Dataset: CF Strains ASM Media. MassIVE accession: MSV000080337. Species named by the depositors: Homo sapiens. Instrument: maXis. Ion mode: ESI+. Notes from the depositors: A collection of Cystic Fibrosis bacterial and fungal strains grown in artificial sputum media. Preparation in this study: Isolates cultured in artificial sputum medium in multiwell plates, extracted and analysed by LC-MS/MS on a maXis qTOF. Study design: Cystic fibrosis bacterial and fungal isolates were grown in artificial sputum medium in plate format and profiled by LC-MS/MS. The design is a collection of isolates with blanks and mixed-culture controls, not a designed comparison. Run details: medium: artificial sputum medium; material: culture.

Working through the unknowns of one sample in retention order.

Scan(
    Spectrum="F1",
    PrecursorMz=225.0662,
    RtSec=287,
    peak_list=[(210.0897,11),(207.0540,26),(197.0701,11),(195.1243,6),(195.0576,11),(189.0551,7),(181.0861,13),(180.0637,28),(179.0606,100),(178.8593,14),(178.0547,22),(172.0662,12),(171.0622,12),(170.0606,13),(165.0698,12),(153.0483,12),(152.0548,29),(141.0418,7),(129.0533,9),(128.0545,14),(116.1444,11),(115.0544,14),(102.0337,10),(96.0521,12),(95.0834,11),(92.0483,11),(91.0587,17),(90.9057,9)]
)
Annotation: [M+H]+ of C13H8N2O2; best candidate, uncertain: phenazine-1-carboxylic acid, O=C(O)c1cccc2nc3ccccc3nc12. Some main peaks are unassigned, so the spectrum may be mixed.

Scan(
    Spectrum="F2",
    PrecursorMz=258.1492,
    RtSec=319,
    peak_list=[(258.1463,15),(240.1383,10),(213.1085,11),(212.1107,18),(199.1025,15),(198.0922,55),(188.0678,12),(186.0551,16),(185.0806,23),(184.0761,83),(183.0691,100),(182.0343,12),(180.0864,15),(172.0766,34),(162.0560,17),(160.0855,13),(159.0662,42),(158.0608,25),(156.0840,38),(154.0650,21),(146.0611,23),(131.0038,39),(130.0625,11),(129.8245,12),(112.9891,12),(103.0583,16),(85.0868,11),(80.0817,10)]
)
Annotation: Neutral losses: H2O to 240.1383. Ranked ion formulas (unconfirmed): C16H20NO2+ (52% of fragment height). The first would be C16H19NO2 as [M+H]+. Assuming C16H20NO2+: assigned ions: 240.1383 C16H18NO+, 198.0922 C13H12NO+, 186.0551 C11H8NO2+, 184.0761 C12H10NO+, 172.0766 C11H10NO+, 162.0560 C9H8NO2+, 158.0608 C10H8NO+, 154.0650 C11H8N+, 146.0611 C9H8NO+.

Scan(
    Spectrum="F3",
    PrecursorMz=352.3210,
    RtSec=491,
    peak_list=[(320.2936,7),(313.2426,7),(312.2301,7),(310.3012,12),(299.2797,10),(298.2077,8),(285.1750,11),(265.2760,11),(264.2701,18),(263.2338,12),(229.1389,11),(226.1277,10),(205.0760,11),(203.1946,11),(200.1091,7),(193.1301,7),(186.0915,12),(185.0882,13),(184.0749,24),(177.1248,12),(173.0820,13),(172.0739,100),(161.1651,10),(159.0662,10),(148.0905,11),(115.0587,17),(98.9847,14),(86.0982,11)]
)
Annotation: Tentative composition C22H42NO2+. Some main peaks are unassigned, so the spectrum may be mixed.

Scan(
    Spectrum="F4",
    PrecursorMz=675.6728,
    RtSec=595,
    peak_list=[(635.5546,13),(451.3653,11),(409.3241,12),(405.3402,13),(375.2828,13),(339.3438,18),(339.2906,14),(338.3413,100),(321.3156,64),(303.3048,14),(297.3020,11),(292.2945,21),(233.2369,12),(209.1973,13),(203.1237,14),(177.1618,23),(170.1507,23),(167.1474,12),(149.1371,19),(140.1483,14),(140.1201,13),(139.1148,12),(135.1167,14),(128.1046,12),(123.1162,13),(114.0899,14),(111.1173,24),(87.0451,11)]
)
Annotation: The ion is C44H87N2O2+. A better scan would help confirm this.

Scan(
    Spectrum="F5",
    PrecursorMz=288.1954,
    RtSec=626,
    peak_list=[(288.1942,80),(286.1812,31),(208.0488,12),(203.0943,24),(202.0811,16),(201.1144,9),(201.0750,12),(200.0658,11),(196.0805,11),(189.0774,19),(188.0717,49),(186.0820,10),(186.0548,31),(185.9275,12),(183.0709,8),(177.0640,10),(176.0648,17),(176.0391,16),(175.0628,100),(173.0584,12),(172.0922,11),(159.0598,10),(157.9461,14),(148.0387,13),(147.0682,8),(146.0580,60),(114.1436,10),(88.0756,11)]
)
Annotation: The ion is C18H26NO2+.

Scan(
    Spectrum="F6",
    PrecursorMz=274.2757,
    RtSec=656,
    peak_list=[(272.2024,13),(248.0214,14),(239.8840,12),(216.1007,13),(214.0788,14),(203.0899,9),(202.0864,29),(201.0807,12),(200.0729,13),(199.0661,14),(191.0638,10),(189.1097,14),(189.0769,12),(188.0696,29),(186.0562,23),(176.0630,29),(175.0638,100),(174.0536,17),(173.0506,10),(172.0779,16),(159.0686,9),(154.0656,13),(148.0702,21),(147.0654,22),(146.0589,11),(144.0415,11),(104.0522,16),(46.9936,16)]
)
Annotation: Tentative composition C16H36NO2+. A better scan would help confirm this. Some main peaks are unassigned, so the spectrum may be mixed.

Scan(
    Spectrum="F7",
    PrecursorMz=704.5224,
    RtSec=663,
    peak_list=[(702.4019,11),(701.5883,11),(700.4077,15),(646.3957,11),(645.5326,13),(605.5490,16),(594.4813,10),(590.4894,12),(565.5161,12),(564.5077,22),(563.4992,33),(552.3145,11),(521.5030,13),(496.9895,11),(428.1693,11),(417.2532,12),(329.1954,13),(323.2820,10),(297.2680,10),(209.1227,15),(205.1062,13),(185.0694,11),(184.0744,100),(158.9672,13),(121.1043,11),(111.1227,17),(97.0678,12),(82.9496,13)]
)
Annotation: Tentative composition C38H75NO8P+.
